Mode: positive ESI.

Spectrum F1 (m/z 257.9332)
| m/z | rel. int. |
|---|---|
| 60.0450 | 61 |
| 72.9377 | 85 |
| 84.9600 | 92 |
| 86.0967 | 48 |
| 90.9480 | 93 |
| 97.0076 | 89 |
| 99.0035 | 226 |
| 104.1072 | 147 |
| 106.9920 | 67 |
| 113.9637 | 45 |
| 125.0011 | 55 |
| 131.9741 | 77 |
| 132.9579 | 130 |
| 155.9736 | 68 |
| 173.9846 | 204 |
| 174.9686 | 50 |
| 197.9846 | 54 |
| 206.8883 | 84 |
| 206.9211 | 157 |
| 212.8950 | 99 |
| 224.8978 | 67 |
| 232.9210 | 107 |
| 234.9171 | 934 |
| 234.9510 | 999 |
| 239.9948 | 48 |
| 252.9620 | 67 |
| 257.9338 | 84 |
Reads as inorganic or metal-containing ion. tR 77 s.

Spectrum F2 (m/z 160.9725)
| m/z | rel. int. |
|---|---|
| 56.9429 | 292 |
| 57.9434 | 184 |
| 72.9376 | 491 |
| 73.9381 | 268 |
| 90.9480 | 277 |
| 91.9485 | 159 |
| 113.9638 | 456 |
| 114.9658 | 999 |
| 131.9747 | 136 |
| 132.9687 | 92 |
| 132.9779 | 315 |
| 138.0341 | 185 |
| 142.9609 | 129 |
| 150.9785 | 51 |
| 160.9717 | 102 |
Reads as inorganic or metal-containing ion. tR 77 s.

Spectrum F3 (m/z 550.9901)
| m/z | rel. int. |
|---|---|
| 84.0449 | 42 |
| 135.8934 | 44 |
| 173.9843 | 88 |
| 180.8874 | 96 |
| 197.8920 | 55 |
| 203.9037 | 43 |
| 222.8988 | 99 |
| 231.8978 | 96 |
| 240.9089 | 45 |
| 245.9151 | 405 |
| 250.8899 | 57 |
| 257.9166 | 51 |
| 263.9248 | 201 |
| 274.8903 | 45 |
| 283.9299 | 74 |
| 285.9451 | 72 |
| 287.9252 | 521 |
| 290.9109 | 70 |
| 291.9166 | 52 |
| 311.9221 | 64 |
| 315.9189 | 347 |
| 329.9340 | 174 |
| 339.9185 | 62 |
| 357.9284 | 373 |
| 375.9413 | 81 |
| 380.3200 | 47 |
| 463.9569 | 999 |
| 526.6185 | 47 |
Reads as inorganic or metal-containing ion. tR 79 s.

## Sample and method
Acquired on: q-exactive plus
Study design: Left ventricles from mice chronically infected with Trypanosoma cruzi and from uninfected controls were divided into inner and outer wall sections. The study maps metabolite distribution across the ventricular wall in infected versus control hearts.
Run type: standard
Dataset: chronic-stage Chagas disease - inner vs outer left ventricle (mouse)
